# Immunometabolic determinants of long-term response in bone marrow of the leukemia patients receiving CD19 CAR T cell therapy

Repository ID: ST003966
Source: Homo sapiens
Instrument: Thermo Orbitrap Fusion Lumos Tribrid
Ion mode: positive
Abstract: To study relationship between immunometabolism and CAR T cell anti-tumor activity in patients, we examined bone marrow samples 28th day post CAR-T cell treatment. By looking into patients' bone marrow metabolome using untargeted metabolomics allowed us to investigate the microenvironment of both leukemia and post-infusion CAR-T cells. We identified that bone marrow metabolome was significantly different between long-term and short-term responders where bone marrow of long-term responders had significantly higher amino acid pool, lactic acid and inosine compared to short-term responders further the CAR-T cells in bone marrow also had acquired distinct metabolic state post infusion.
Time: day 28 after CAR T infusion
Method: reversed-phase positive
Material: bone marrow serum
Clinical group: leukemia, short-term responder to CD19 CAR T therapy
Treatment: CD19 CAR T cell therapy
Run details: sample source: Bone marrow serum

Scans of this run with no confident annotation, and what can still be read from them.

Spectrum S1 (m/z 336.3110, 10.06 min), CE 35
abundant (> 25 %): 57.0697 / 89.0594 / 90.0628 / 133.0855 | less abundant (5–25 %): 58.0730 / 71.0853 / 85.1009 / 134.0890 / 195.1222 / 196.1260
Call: Likely Triethylene Glycol Monododecyl Ether, CCCCCCCCCCCCOCCOCCOCCO or a close isomer (C18H38O4, [M+NH4]+). Class: Organooxygen compounds. Confidence 0.74.
Chance of each structure for C18H38O4 [M+NH4]+: Triethylene Glycol Monododecyl Ether, CCCCCCCCCCCCOCCOCCOCCO: 74%; something else: 26%
Assigned peaks: 57.0697 = C4H9+; 71.0853 = C5H11+; 85.1009 = C6H13+

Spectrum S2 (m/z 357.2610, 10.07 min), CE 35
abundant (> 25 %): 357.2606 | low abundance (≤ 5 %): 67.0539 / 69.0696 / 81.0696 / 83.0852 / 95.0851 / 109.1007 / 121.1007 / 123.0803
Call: [M+Na]+ of C18H38O5; a weak lead is 2-[2-[2-(2-decoxyethoxy)ethoxy]ethoxy]ethanol, CCCCCCCCCCOCCOCCOCCOCCO or something close to it. This ion alone may not settle the call. Confidence 0.56.
Assigned peaks: 67.0539 = C5H7+; 69.0696 = C5H9+; 81.0696 = C6H9+; 83.0852 = C6H11+; 95.0851 = C7H11+; 109.1007 = C8H13+; 121.1007 = C9H13+; 123.0803 = C8H11O+; 357.2606 = C18H38NaO5+ (precursor)

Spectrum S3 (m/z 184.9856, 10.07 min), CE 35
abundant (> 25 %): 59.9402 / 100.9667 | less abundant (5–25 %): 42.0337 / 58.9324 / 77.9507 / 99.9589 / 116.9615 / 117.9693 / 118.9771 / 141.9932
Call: Likely inorganic or metal-containing ion. Confidence 0.80.

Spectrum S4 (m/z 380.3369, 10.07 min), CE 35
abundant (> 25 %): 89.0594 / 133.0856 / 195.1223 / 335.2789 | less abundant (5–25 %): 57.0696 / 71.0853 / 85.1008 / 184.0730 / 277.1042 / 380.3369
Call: Likely 3,6,9,12-Tetraoxatetracosan-1-ol, CCCCCCCCCCCCOCCOCCOCCOCCO or a close isomer (C20H42O5, [M+NH4]+). Confidence 0.76.
Chance of each structure for C20H42O5 [M+NH4]+: 3,6,9,12-Tetraoxatetracosan-1-ol, CCCCCCCCCCCCOCCOCCOCCOCCO: 76%; something else: 24%
Assigned peaks: 57.0696 = C4H9+; 71.0853 = C5H11+; 85.1008 = C6H13+; 195.1223 = C8H19O5+; 335.2789 = C18H39O5+; 380.3369 = C20H46NO5+ (precursor)

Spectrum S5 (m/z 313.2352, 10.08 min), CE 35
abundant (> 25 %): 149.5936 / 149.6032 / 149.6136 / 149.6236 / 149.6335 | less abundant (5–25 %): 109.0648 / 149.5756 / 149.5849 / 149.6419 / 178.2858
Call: Composition C16H34NaO4+; not identified further. This ion alone may not settle the call. Some main peaks are unassigned, so the spectrum may be mixed.

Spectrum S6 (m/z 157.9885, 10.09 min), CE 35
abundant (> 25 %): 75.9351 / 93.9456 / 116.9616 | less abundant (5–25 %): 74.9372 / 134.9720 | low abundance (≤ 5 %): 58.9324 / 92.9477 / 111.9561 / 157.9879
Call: Likely inorganic or metal-containing ion. Confidence 0.80.

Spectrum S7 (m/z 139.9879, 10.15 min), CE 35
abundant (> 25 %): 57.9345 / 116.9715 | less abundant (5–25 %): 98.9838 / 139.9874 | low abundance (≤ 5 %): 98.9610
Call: Likely inorganic or metal-containing ion. Confidence 0.80.

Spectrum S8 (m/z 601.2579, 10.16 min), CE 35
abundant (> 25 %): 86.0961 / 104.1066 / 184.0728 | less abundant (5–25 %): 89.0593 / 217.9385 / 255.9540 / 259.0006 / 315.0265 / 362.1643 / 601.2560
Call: Tentative formulas, best first: C31H41N2O8S+ (score 0.24, explains 87%).

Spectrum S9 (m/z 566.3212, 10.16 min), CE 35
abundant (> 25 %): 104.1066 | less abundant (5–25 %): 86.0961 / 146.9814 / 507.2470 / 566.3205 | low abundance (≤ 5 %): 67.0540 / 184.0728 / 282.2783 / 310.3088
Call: A weak lead: LPC 20:4, C28H50NO7P, [M+Na]+. Confidence 0.54.
Assigned peaks: 86.0961 = C5H12N+; 104.1066 = C5H14NO+; 146.9814 = C2H5NaO4P+; 507.2470 = C25H41NaO7P+; 566.3205 = C28H50NNaO7P+ (precursor)

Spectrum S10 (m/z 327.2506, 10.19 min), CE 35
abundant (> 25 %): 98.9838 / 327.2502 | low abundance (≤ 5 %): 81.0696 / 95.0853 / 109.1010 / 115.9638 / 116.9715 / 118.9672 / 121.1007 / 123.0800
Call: Composition C17H36NaO4+; not identified further. This ion alone may not settle the call.

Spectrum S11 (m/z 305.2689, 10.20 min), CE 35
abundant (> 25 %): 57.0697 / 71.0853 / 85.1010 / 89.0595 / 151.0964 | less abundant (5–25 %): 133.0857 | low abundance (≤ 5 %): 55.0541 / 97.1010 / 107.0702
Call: [M+H]+ of C17H36O4; a weak lead is 2-[2-(2-undecoxyethoxy)ethoxy]ethanol, CCCCCCCCCCCOCCOCCOCCO or something close to it. Class: Organooxygen compounds. Confidence 0.52.
Chance of each structure for C17H36O4 [M+H]+: 2-[2-(2-undecoxyethoxy)ethoxy]ethanol, CCCCCCCCCCCOCCOCCOCCO: 43%; 2-[2-[2-(2-methyldecoxy)ethoxy]ethoxy]ethanol, CCCCCCCCC(C)COCCOCCOCCO: 4%; something else: 53%
Assigned peaks: 57.0697 = C4H9+; 71.0853 = C5H11+; 85.1010 = C6H13+; 151.0964 = C6H15O4+

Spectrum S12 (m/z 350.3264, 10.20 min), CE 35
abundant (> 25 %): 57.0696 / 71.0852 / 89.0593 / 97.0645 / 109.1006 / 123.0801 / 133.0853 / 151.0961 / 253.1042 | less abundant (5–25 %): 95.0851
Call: [M+NH4]+ of C19H40O4; a weak lead is 2-[2-(2-tridecoxyethoxy)ethoxy]ethanol, CCCCCCCCCCCCCOCCOCCOCCO or something close to it. This scan alone may not settle the call. Confidence 0.51.
Chance of each structure for C19H40O4 [M+NH4]+: 2-[2-(2-tridecoxyethoxy)ethoxy]ethanol, CCCCCCCCCCCCCOCCOCCOCCO: 35%; 2-[2-[2-(11-methyldodecoxy)ethoxy]ethoxy]ethanol, CC(C)CCCCCCCCCCOCCOCCOCCO: 3%; something else: 62%
Assigned peaks: 57.0696 = C4H9+; 71.0852 = C5H11+; 95.0851 = C7H11+; 97.0645 = C6H9O+; 109.1006 = C8H13+; 123.0801 = C8H11O+; 151.0961 = C6H15O4+

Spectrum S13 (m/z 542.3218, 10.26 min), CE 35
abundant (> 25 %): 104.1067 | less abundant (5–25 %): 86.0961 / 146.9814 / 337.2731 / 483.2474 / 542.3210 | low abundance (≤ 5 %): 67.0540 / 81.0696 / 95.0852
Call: Ion C26H50NNaO7P+, likely [M+Na]+ of C26H50NO7P; structure open. Class: Glycerophospholipids. Confidence 0.96.
Assigned peaks: 86.0961 = C5H12N+; 104.1067 = C5H14NO+; 146.9814 = C2H5NaO4P+; 337.2731 = C21H37O3+; 483.2474 = C23H41NaO7P+; 542.3210 = C26H50NNaO7P+ (precursor)

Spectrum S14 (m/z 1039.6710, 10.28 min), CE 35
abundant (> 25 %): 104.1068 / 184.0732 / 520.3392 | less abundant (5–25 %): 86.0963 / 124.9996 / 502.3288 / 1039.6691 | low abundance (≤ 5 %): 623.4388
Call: Ion formula probably C52H101N2O14P2+. Class: Glycerophospholipids. Confidence 0.84.
Assigned peaks: 86.0963 = C5H12N+; 104.1068 = C5H14NO+; 124.9996 = C2H6O4P+; 184.0732 = C5H15NO4P+; 1039.6691 = C52H101N2O14P2+ (precursor)

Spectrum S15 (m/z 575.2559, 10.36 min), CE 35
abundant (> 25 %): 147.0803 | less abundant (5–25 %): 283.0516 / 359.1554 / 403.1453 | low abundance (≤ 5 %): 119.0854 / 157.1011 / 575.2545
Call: Tentative formulas, best first: C34H40O6P+ (score 0.36, explains 100%); C35H40ClO5+ (score 0.15, explains 100%); C24H39N4O12+ (score 0.11, explains 100%).
